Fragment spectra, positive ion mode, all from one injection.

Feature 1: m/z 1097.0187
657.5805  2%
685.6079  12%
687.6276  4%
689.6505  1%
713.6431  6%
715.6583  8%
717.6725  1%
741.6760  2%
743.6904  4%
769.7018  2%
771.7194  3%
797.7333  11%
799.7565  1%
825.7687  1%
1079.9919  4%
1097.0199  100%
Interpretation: Ion formula probably C71H134NO6+. Elutes at 12.2 min.
Peak assignments: 1097.0199 precursor | 1079.9919 C71H131O6+ (loss of NH3) | 825.7687 C55H101O4+ | 799.7565 C53H99O4+ | 797.7333 C53H97O4+ | 771.7194 C51H95O4+ | 769.7018 C51H93O4+ | 743.6904 C49H91O4+ | 741.6760 C49H89O4+ | 717.6725 C47H89O4+ | 715.6583 C47H87O4+ | 713.6431 C47H85O4+ | 687.6276 C45H83O4+ | 685.6079 C45H81O4+ | 657.5805 C43H77O4+

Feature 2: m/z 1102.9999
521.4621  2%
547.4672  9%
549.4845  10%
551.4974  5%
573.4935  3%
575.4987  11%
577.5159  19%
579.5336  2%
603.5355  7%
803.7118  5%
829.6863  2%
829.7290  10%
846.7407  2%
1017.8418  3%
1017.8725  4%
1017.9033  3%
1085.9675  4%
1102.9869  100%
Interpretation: Ion formula probably C69H132NO8+. Elutes at 11.1 min.

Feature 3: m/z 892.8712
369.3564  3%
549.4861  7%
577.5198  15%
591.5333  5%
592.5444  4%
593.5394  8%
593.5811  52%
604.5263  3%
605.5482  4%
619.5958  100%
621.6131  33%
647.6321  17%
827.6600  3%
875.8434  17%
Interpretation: Ion formula probably C57H114NO5+. The call may need more than this one scan. Elutes at 11.5 min.

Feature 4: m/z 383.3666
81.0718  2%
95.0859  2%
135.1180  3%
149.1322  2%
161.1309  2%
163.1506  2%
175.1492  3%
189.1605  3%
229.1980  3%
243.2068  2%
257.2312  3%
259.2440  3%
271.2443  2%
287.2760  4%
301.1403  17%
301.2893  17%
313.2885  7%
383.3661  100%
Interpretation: Fragments with one fitting formula: 149.1322 C11H17+, 135.1180 C10H15+, 95.0859 C7H11+. No confident formula. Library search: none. Elutes at 11.5 min.

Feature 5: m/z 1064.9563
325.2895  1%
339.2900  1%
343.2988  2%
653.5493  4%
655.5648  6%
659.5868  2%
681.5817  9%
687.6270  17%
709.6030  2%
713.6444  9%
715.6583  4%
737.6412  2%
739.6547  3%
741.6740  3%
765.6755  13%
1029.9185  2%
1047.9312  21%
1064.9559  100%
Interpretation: Ion C69H126NO6+, likely [M+NH4]+ of C69H122O6; structure open. Class: Glycerolipids. Elutes at 11.4 min.
Peak assignments: 1064.9559 precursor | 1047.9312 C69H123O6+ (loss of NH3) | 1029.9185 C69H121O5+ (loss of H2O + NH3) | 765.6755 C51H89O4+ | 741.6740 C49H89O4+ | 739.6547 C49H87O4+ | 737.6412 C49H85O4+ | 715.6583 C47H87O4+ | 713.6444 C47H85O4+ | 687.6270 C45H83O4+ | 681.5817 C45H77O4+ | 655.5648 C43H75O4+ | 653.5493 C43H73O4+ | 343.2988 C24H39O+ | 339.2900 C21H39O3+ | 325.2895 C24H37+

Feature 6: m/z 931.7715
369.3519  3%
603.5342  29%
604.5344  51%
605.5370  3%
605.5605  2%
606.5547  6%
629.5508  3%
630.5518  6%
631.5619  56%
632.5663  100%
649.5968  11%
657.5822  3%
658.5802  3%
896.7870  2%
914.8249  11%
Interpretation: Ion formula probably C59H104NaO6+. Elutes at 11.8 min.

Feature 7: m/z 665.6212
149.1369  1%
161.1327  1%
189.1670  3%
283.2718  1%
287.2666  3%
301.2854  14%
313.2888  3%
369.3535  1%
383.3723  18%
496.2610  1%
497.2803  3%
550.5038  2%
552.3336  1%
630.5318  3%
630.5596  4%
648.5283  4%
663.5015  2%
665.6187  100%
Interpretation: Ion formula probably C46H81O2+. Elutes at 11.1 min.

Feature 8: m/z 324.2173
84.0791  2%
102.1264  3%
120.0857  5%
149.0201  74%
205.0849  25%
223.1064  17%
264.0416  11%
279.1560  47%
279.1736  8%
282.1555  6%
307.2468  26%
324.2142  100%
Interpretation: Composition C18H30NO4+; not identified further. This scan alone may not settle the call. Elutes at 11.8 min.

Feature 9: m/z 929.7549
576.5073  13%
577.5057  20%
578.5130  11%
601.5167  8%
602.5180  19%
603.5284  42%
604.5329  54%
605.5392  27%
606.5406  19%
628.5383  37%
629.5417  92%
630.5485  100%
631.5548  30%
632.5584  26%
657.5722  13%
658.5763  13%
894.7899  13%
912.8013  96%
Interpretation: Composition C59H102NaO6+; not identified further. This ion alone may not settle the call. Elutes at 10.4 min.

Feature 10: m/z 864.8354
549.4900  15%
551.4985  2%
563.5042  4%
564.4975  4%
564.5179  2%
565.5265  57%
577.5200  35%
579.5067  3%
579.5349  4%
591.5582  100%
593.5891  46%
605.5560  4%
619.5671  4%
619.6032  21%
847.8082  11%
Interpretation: Ion formula probably C55H110NO5+. Elutes at 11.2 min.
Peak assignments: 847.8082 C55H107O5+ (loss of NH3) | 619.6032 C41H79O3+ | 593.5891 C39H77O3+ | 579.5349 C37H71O4+

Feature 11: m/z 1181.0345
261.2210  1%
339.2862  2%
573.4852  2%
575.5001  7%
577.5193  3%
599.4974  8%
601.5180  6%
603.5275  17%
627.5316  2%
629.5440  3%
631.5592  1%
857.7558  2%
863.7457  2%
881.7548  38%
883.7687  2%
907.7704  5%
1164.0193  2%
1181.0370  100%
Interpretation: Ion formula probably C75H138NO8+. Elutes at 11.3 min.
Peak assignments: 1181.0370 precursor | 1164.0193 C75H135O8+ (loss of NH3) | 907.7704 C59H103O6+ | 883.7687 C57H103O6+ | 881.7548 C57H101O6+ | 863.7457 C57H99O5+ | 857.7558 C55H101O6+

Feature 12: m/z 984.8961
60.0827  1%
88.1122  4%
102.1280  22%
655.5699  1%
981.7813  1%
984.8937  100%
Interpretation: Ion formula probably C63H118NO6+. This scan alone may not settle the call. Elutes at 10.5 min.

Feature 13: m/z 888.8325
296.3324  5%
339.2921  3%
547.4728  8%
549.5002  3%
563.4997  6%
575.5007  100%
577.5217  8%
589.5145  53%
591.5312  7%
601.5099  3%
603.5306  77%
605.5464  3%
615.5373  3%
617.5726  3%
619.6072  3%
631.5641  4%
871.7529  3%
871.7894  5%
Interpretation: Ion C57H110NO5+, likely [M+NH4]+ of C57H106O5; structure open. Class: Glycerolipids. This scan alone may not settle the call. Elutes at 11.2 min.
Peak assignments: 631.5641 C41H75O4+ | 603.5306 C39H71O4+ | 591.5312 C38H71O4+ | 589.5145 C38H69O4+ | 577.5217 C37H69O4+ | 575.5007 C37H67O4+ | 563.4997 C36H67O4+ | 547.4728 C35H63O4+ | 296.3324 C20H42N+

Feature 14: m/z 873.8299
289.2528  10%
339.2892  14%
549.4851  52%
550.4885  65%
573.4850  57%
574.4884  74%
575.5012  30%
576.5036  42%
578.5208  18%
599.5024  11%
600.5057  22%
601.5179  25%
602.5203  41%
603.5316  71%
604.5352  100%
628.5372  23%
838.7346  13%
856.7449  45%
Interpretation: Ion formula probably C57H109O5+. Some main peaks are unassigned, so the spectrum may be mixed. Elutes at 10.3 min.

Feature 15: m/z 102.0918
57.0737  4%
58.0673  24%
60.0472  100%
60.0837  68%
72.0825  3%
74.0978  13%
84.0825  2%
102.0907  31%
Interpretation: Ion formula probably C5H12NO+. Elutes at 12.1 min.

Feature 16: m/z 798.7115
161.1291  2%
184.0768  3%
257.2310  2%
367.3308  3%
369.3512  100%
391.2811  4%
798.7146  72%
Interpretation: Probably CE 28:6, C55H88O2, as [M+NH4]+. Elutes at 11.2 min.
Peak assignments: 798.7146 precursor | 369.3512 C27H45+

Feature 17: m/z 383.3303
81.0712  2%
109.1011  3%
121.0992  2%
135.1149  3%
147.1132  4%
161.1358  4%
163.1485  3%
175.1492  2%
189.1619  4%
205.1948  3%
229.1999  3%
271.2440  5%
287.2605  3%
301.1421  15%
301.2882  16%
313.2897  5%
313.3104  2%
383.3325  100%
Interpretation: Ion formula probably C27H43O+. The call may need more than this one scan. Elutes at 11.2 min.

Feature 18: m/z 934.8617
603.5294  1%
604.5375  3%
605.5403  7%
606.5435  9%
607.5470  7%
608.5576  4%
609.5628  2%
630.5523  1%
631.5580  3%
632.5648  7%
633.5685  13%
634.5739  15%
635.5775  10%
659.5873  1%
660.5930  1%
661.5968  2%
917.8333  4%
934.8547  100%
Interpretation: Mass differences fit NH3 to 917.8333. No confident formula. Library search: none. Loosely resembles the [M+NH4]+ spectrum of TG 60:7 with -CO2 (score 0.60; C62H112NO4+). Elutes at 10.9 min.

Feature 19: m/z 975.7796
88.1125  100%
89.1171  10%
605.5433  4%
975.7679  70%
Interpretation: Composition C61H108KO6+; not identified further. This ion alone may not settle the call. Elutes at 10.7 min.

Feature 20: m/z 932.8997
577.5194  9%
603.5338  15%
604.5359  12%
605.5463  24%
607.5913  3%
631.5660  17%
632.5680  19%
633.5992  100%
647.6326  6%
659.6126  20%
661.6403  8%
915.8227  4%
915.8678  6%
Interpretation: Ion formula probably C60H118NO5+. Elutes at 11.6 min.

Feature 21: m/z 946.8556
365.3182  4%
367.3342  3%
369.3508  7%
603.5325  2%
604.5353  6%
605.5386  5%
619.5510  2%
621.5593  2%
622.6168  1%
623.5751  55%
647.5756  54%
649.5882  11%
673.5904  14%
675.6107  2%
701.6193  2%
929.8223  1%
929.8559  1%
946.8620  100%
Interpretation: Ion formula probably C63H112NO4+. Elutes at 11.6 min.
Peak assignments: 946.8620 precursor | 701.6193 C49H81O2+ | 675.6107 C47H79O2+ | 673.5904 C47H77O2+ | 649.5882 C45H77O2+ | 647.5756 C45H75O2+ | 623.5751 C43H75O2+ | 621.5593 C43H73O2+ | 369.3508 C27H45+ | 367.3342 C27H43+ | 365.3182 C27H41+
Candidates for C63H108O4 [M+NH4]+, with the chance of each: CCCCCC=CCC=CCCCCCCCC(=O)OC(CC=CCCCCCCCC(=O)OC1CCC2(C)C(=CCC3C2CCC2(C)C(C(C)CCCC(C)C)CCC32)C1)CCCCCC (in silico) 0.15 | something else 0.85

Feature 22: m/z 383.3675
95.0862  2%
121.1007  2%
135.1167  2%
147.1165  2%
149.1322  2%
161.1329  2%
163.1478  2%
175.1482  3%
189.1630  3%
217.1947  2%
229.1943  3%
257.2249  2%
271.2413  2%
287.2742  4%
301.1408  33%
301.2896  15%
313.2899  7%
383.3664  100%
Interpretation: Fragments with one fitting formula: 163.1478 C12H19+, 161.1329 C12H17+, 149.1322 C11H17+, 147.1165 C11H15+, 121.1007 C9H13+, 95.0862 C7H11+. No confident formula. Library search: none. Elutes at 12.2 min.

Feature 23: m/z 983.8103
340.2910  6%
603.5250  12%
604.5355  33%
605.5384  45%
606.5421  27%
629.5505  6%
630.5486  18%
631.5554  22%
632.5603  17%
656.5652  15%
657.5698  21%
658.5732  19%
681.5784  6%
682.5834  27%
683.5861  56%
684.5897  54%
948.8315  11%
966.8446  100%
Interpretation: Ion formula probably C63H108NaO6+. This ion alone may not settle the call. Elutes at 10.7 min.

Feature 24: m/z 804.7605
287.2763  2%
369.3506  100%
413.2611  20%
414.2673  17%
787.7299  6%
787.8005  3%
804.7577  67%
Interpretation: A weak lead: CE 28:3, C55H94O2, [M+NH4]+. Elutes at 12.1 min.
Peak assignments: 804.7577 precursor | 787.7299 C55H95O2+ (loss of NH3) | 369.3506 C27H45+

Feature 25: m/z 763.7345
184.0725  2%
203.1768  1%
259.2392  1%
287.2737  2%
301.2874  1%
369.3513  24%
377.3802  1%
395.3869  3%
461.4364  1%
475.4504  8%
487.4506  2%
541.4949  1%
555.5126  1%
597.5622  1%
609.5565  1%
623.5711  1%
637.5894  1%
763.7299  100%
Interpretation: Probably CE 26:1, C53H94O2, as [M+H]+. Elutes at 12.4 min.
Peak assignments: 763.7299 precursor | 597.5622 C41H73O2+ | 541.4949 C37H65O2+ | 487.4506 C33H59O2+ | 475.4504 C32H59O2+ | 461.4364 C31H57O2+ | 395.3869 C26H51O2+ | 377.3802 C26H49O+ | 369.3513 C27H45+ | 287.2737 C21H35+

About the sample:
Sample origin: Homo sapiens
Run details: medium: delipidated serum DMEM; treatment: BSA-oleate; genotype: GCKR knockdown (shRNA); material: HuH-7_Lok liver cell line cells; strain: HuH-7_Lok; dose: 200 µM oleate for 24 h
Study: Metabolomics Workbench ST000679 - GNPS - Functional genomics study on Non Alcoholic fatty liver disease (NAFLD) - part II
